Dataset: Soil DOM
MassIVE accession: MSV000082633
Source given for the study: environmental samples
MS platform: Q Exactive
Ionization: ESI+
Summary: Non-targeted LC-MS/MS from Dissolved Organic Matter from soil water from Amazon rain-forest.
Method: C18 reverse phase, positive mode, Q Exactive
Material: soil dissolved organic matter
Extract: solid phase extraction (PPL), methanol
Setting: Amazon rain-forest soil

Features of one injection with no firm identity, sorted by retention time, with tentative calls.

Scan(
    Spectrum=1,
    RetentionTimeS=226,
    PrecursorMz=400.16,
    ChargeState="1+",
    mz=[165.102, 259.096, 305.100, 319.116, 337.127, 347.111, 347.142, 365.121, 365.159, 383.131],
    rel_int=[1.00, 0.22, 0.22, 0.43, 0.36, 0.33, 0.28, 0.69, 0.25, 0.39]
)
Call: Fragments with one fitting formula: 165.102 C9H13N2O+. Formula: undetermined. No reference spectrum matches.

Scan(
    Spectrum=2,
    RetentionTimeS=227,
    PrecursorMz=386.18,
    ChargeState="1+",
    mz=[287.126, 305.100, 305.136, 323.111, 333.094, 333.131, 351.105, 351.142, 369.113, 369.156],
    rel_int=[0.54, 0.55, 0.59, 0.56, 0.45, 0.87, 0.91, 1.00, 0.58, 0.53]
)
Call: Formula: undetermined. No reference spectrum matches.

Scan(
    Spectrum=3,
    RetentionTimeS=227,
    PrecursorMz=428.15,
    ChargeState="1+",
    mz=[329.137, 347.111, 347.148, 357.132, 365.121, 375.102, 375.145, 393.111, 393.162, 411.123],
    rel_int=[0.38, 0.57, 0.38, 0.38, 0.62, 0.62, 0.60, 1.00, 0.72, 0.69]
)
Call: Likely metal adduct ion.

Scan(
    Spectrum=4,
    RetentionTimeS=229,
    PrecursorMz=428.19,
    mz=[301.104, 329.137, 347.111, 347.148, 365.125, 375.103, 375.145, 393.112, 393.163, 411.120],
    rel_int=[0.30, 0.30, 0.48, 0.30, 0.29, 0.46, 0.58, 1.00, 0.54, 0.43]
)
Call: Formula: undetermined. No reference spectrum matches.

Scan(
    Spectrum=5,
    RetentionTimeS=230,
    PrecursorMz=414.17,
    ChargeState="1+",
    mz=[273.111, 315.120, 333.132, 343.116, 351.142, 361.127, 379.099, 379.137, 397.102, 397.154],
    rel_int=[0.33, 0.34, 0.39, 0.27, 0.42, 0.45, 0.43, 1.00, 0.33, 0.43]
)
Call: Likely metal adduct ion. This scan alone may not settle the call.

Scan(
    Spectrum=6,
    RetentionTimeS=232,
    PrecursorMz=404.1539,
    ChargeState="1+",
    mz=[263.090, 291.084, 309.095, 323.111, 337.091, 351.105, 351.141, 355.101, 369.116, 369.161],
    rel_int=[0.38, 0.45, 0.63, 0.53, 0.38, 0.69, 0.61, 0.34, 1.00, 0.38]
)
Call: Formula: undetermined. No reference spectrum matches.

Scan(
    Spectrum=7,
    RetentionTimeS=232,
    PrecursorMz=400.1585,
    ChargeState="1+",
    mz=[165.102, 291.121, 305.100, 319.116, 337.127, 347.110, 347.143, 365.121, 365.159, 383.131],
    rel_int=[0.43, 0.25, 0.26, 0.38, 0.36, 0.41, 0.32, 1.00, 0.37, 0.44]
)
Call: Fragments with one fitting formula: 165.102 C9H13N2O+. Formula: undetermined. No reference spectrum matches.

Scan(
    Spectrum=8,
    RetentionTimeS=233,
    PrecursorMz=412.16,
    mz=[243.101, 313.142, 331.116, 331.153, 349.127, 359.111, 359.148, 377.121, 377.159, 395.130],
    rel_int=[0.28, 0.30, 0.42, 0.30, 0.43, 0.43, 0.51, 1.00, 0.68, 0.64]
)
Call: Formula: undetermined. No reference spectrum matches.

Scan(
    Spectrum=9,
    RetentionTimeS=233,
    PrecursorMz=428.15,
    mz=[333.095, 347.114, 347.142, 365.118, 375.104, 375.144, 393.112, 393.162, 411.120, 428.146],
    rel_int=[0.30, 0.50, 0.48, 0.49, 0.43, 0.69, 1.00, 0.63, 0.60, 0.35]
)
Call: Likely metal adduct ion.

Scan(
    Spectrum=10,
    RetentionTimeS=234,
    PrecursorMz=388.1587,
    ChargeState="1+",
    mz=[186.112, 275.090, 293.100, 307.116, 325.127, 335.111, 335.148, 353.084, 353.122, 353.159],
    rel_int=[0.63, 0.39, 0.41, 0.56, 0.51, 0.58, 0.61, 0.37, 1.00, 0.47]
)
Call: Formula: undetermined. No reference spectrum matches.

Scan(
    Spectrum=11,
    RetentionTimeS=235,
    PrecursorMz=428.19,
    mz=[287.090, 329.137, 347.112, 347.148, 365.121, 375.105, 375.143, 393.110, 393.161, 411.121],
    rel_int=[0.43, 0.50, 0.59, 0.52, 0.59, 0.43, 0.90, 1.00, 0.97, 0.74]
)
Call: Formula: undetermined. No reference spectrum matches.

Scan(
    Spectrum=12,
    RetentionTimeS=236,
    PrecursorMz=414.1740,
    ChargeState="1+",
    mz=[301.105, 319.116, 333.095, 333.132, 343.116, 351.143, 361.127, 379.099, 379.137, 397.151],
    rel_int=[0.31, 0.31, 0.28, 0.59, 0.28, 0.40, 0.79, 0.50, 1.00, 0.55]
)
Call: Formula: undetermined. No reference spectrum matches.

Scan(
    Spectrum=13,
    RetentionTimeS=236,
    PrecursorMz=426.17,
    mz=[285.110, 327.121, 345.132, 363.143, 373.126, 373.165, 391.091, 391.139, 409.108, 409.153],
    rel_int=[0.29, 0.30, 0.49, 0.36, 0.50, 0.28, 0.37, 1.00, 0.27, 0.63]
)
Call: Formula: undetermined. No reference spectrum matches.

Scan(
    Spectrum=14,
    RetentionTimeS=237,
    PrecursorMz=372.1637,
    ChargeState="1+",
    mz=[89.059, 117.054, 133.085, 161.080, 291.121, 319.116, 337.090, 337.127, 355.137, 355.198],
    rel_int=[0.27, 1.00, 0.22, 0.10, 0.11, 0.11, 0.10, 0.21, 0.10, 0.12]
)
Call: Fragments with one fitting formula: 161.080 C7H13O4+, 133.085 C6H13O3+, 117.054 C5H9O3+, 89.059 C4H9O2+. Commonly read as 133.085 (polyethylene glycol unit), 89.059 (polyethylene glycol unit), though other structures fit. Formula: undetermined. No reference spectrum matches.

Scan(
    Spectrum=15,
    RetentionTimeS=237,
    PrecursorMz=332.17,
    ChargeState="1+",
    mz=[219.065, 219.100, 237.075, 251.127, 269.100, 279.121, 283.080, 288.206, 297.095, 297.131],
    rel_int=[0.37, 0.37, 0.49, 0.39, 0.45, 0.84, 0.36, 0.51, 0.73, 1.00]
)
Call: Formula: undetermined. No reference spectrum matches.

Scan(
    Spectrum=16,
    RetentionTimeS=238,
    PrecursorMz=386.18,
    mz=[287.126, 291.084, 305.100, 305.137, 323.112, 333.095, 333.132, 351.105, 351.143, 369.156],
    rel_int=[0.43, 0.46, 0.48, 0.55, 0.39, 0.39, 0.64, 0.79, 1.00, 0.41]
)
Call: Formula: undetermined. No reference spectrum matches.

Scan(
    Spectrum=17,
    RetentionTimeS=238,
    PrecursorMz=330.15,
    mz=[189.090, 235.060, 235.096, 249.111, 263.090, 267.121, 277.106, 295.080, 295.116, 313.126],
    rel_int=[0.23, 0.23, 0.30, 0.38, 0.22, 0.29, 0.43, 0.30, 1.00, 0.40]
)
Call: Formula: undetermined. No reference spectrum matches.

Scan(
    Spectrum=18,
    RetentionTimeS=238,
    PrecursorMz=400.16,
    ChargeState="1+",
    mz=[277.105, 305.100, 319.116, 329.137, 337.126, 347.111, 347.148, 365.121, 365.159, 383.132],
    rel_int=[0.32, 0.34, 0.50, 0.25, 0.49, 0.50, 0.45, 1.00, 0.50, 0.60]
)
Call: Formula: undetermined. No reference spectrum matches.

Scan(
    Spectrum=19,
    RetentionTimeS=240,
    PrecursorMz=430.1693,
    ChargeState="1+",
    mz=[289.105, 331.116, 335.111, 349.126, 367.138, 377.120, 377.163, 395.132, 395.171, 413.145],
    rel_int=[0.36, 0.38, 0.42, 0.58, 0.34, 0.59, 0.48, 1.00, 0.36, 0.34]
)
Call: Formula: undetermined. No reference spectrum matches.

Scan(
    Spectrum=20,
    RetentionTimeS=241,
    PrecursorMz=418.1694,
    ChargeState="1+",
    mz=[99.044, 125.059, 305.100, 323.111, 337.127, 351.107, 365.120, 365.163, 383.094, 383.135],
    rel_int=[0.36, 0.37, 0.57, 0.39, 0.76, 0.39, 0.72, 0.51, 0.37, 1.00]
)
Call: Fragments with one fitting formula: 125.059 C7H9O2+, 99.044 C5H7O2+. Formula: undetermined. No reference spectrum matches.

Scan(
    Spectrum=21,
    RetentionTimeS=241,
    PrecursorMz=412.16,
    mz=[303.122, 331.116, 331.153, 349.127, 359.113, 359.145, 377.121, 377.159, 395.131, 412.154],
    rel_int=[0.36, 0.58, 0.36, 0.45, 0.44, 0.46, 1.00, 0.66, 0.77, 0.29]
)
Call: Formula: undetermined. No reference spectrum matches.

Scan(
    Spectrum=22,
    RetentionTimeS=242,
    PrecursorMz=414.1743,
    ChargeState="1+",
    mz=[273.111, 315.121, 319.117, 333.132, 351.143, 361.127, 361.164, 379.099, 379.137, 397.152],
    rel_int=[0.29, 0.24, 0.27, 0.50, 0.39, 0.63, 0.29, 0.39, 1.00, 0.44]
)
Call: Formula: undetermined. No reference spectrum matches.

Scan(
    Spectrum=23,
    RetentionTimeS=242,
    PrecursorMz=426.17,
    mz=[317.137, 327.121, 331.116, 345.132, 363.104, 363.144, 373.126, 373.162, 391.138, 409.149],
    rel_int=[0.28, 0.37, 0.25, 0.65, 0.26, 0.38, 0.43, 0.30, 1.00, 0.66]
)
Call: Formula: undetermined. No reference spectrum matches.

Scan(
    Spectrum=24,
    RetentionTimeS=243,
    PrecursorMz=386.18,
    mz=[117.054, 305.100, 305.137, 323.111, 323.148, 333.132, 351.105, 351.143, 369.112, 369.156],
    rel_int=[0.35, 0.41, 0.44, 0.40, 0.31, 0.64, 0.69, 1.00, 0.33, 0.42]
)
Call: Fragments with one fitting formula: 117.054 C5H9O3+. Formula: undetermined. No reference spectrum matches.

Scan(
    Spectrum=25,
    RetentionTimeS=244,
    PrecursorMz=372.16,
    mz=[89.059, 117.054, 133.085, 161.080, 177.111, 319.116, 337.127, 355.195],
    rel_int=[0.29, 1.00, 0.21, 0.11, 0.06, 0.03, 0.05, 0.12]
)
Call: Fragments with one fitting formula: 161.080 C7H13O4+, 133.085 C6H13O3+, 117.054 C5H9O3+, 89.059 C4H9O2+. Commonly read as 133.085 (polyethylene glycol unit), 89.059 (polyethylene glycol unit), though other structures fit. Formula: undetermined. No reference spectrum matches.

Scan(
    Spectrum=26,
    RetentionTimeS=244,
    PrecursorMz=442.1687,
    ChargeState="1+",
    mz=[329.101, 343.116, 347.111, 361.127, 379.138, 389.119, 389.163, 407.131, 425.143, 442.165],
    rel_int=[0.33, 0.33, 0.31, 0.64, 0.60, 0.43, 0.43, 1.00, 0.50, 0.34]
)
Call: Formula: undetermined. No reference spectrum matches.

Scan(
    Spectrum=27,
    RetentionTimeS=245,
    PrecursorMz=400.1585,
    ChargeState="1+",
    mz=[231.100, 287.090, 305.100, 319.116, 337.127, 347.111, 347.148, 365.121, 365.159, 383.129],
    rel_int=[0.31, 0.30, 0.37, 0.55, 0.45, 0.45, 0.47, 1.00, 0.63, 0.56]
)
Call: Formula: undetermined. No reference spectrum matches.

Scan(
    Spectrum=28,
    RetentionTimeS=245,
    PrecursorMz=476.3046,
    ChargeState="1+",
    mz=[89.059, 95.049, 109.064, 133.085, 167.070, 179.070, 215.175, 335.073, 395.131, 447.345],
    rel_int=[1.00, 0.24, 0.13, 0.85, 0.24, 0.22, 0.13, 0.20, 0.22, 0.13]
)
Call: Fragments with one fitting formula: 167.070 C9H11O3+, 133.085 C6H13O3+, 109.064 C7H9O+, 95.049 C6H7O+, 89.059 C4H9O2+. Commonly read as 133.085 (polyethylene glycol unit), 89.059 (polyethylene glycol unit), though other structures fit. Formula: undetermined. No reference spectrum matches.

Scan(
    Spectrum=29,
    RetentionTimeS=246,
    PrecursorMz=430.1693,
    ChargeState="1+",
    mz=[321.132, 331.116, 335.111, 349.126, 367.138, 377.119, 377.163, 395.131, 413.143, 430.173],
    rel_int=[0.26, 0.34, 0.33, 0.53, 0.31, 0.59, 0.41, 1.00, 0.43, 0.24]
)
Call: Formula: undetermined. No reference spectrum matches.

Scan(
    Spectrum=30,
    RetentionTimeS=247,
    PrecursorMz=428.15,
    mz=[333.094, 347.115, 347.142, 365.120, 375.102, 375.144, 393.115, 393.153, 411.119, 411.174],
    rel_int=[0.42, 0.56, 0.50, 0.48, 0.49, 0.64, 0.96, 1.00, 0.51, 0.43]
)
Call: Formula: undetermined. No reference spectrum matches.

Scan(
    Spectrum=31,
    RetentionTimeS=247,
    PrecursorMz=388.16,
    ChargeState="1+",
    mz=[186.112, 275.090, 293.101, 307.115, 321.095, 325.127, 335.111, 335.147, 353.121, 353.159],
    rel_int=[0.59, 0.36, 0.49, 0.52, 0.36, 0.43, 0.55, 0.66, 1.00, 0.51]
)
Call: Formula: undetermined. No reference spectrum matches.

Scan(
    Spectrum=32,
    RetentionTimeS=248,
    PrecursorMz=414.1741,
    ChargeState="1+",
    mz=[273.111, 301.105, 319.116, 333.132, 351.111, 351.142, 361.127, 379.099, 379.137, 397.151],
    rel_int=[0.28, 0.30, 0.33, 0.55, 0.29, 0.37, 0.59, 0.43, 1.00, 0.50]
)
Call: Formula: undetermined. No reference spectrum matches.

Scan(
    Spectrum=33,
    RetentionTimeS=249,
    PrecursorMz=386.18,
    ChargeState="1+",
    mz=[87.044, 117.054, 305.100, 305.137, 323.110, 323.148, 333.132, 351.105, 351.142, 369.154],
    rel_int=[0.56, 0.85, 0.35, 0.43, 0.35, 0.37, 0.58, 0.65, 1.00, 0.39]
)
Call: Fragments with one fitting formula: 117.054 C5H9O3+, 87.044 C4H7O2+. Formula: undetermined. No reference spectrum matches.

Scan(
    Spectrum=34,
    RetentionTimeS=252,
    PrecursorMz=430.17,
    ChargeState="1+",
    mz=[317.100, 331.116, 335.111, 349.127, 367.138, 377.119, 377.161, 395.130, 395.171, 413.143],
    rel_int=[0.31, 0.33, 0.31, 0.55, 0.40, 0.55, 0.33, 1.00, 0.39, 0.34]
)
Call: Formula: undetermined. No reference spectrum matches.
